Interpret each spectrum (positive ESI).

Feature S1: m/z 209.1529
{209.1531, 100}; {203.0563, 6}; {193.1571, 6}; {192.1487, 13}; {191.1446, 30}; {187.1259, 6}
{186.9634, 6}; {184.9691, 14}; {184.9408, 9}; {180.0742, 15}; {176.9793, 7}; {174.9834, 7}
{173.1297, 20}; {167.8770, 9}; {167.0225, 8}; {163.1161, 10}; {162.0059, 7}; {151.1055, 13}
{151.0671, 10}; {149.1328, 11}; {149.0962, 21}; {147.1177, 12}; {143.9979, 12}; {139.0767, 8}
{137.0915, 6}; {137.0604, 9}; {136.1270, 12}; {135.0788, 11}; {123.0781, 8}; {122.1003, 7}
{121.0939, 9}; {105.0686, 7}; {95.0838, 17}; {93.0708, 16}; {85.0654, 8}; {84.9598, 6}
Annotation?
Best ion formula, uncertain: C13H21O2+. It comes off at 2.2 min.

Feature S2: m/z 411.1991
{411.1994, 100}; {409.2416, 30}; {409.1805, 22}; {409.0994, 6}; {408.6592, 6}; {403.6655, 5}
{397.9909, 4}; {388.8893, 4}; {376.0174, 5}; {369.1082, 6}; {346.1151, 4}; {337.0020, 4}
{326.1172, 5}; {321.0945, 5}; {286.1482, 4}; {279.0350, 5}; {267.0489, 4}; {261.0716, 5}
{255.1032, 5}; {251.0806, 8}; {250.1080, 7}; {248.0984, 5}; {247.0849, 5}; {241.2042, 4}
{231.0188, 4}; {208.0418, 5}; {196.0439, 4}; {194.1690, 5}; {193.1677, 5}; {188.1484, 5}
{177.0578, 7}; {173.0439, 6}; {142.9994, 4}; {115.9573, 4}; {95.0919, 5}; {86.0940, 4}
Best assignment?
Best ion formula, uncertain: C19H32NaO8+. This ion alone may not settle the call. It comes off at 2.2 min.

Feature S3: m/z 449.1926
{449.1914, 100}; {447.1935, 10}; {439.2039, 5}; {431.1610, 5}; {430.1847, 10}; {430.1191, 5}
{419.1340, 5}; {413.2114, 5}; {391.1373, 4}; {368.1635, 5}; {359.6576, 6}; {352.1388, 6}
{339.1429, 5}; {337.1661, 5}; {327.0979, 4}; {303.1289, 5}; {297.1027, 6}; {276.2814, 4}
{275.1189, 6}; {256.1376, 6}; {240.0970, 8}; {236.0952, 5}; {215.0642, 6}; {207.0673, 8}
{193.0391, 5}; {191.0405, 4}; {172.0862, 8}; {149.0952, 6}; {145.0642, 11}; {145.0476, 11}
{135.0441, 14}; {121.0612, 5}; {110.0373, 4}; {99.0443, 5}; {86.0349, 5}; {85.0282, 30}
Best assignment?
Precursor loses HCl to 413.2114. Small ions: 85.0282 C4H5O2+. It comes off at 3.0 min.

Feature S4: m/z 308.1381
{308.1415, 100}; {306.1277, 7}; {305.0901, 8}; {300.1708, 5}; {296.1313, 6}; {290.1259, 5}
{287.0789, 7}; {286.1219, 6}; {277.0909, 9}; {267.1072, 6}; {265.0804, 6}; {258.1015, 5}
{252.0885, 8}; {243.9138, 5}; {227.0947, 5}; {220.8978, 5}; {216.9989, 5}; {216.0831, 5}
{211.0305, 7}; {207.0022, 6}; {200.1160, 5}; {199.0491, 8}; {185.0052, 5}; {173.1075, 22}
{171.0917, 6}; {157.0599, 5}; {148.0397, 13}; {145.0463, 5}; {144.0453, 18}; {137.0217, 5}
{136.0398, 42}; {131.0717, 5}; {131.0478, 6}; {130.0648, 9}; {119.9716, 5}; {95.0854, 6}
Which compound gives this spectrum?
Candidate ion formulas, none certain: C11H23N3O5P+ (74% of fragment height). Precursor loses H2O to 290.1259. Small ions: 130.0648 C9H8N+, 95.0854 C7H11+. It comes off at 3.4 min.

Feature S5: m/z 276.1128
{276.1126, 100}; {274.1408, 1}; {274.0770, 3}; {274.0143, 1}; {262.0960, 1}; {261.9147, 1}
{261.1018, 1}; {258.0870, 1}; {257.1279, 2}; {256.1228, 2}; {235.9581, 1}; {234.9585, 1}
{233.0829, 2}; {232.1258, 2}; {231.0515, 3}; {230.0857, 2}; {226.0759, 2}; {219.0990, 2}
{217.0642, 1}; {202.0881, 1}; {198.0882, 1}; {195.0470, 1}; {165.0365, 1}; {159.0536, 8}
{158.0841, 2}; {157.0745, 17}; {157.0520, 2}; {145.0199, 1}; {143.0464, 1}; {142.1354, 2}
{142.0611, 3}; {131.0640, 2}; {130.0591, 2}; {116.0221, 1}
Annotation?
The ion is C17H14N3O+. A better scan would help confirm this. It comes off at 3.8 min.

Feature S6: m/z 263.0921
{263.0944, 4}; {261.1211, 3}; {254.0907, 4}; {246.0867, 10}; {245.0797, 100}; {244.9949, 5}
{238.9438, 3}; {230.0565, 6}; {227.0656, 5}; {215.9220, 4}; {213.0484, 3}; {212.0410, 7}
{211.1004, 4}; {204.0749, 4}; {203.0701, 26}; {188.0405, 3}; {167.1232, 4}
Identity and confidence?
Ion C14H15O5+, likely [M+H]+ of C14H14O5; structure open. (p = 0.80). It comes off at 3.9 min.
Peak assignments: 203.0701: C12H11O3+ (C2H4O2 lost); 245.0797: C14H13O4+ (H2O lost)

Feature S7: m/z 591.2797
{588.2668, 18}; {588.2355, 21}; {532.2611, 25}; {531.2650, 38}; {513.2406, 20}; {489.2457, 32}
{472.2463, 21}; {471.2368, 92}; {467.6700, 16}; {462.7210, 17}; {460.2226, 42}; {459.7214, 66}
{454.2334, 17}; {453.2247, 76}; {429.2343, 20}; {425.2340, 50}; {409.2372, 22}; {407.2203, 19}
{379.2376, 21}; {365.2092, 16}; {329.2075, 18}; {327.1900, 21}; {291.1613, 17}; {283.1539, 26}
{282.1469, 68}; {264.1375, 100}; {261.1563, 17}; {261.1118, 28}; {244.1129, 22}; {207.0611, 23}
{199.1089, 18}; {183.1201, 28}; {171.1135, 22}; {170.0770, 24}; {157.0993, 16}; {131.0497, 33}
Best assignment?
Best ion formula, uncertain: C31H43O11+. (p = 0.55). It comes off at 4.0 min.
Peak assignments: 131.0497: C9H7O+; 157.0993: C12H13+; 261.1118: C15H17O4+; 283.1539: C15H23O5+; 329.2075: C21H29O3+; 365.2092: C24H29O3+; 379.2376: C29H31+; 407.2203: C26H31O4+; 409.2372: C26H33O4+; 453.2247: C27H33O6+; 471.2368: C27H35O7+; 489.2457: C27H37O8+

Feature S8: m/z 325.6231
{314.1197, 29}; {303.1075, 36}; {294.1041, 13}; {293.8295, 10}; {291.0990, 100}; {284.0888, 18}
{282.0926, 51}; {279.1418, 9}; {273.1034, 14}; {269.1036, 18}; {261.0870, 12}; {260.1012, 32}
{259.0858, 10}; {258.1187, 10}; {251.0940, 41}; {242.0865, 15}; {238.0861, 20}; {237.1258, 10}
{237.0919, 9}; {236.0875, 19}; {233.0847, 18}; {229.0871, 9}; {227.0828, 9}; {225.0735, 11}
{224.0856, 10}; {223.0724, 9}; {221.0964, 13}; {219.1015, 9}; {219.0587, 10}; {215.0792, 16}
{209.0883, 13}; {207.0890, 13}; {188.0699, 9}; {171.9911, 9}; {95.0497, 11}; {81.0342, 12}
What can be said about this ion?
Small ions: 95.0497 C6H7O+, 81.0342 C5H5O+. It comes off at 4.3 min.

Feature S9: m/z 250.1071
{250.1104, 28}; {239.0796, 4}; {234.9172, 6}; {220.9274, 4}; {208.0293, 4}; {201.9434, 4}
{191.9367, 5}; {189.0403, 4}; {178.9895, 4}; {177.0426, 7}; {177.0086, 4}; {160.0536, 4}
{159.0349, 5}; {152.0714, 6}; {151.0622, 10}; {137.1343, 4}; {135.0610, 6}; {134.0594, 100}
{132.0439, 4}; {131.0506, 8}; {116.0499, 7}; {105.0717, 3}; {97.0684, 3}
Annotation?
Best ion formula, uncertain: C13H16NO4+. (p = 0.57). It comes off at 5.1 min.
Peak assignments: 116.0499: C8H6N+; 134.0594: C8H8NO+; 152.0714: C8H10NO2+ (C5H6O2 lost)

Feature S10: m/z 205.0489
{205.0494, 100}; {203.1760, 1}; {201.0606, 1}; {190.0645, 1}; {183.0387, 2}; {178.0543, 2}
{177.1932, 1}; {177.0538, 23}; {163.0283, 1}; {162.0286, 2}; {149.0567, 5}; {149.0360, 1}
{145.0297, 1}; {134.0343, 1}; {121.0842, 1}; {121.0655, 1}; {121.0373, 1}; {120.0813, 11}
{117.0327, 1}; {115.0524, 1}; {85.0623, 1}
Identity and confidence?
Precursor loses CO to 177.0538. It comes off at 6.1 min.

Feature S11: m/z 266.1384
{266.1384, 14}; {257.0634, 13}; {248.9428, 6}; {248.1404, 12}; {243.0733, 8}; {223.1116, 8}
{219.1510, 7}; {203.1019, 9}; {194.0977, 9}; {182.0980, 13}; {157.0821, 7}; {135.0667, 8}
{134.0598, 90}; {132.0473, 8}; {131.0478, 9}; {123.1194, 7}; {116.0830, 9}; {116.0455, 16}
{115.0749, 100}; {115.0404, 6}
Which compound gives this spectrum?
Candidate ion formulas, none certain: C14H20NO4+ (50% of fragment height). If C14H20NO4+: peaks explained: 134.0598 C8H8NO+, 131.0478 C9H7O+, 115.0749 C6H11O2+. It comes off at 6.5 min.

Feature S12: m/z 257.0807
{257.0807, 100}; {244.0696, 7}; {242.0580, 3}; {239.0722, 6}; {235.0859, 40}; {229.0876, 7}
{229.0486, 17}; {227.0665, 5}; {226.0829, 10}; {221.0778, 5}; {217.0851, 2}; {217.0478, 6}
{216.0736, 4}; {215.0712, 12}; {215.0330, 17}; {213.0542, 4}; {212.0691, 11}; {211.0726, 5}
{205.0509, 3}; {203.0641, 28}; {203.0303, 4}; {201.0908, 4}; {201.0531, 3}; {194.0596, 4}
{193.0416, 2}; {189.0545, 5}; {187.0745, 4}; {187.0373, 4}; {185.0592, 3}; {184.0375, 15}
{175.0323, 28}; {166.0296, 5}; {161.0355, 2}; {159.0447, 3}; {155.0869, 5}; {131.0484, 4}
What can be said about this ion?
Precursor loses C2H4 to 229.0486, C3H6 to 215.0330, CH2O2 to 211.0726. It comes off at 7.1 min.

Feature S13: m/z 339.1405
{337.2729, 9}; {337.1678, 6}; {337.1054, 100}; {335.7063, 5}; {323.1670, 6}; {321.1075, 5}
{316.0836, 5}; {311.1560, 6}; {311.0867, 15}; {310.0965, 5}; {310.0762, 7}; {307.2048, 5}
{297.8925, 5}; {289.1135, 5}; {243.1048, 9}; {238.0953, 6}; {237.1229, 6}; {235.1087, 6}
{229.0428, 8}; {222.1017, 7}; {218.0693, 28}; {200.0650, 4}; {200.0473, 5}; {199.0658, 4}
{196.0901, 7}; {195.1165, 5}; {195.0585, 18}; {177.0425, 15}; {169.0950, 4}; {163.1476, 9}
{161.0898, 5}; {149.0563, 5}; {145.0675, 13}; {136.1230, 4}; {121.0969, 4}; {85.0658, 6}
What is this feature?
Small ions: 163.1476 C12H19+, 161.0898 C6H13N2O3+, 85.0658 C5H9O+. It comes off at 7.5 min.

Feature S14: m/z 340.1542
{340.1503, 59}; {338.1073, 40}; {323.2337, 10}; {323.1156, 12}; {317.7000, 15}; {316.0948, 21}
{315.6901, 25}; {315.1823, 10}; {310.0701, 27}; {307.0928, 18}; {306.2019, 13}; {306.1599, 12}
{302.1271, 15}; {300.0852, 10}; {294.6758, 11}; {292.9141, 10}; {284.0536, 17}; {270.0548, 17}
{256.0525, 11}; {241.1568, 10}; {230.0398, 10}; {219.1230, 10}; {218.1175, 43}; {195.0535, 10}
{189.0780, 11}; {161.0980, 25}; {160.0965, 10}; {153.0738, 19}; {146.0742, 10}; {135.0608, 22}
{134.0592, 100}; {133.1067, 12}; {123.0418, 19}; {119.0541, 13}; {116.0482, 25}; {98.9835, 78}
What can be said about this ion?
Best ion formula, uncertain: C20H22NO4+. Much of the strong signal is not assigned to this ion. It comes off at 7.8 min.

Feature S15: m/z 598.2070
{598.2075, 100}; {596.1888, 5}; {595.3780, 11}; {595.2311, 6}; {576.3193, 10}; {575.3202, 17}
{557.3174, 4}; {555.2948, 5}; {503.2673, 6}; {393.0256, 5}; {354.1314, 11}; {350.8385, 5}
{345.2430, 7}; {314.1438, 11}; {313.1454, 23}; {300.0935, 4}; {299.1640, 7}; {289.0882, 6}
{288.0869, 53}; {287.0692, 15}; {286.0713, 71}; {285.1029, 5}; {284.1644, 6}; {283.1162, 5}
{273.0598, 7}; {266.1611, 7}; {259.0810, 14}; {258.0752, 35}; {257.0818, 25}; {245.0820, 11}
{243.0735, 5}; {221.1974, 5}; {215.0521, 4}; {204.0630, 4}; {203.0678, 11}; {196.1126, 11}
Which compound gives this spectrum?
Candidate ion formulas, none certain: C34H32NO9+ (77% of fragment height). It comes off at 8.2 min.

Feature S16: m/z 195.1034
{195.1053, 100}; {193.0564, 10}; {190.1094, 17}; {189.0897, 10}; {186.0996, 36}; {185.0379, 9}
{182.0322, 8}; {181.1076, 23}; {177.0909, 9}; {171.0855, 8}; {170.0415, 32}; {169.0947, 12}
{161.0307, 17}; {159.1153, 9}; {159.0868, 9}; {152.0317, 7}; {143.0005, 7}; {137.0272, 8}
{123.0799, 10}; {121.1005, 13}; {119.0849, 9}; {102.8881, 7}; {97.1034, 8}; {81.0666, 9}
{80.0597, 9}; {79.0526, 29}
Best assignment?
Precursor loses H2O to 177.0909. It comes off at 9.2 min.

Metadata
Source: Citrus sinensis
MS platform: maXis 4G
Preparation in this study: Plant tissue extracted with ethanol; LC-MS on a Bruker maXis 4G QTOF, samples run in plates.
Genotype: rootstock: Swingle
Hlb disease rating: 5
Strain: Valencia
Health: Sick
Material: Roots
Title: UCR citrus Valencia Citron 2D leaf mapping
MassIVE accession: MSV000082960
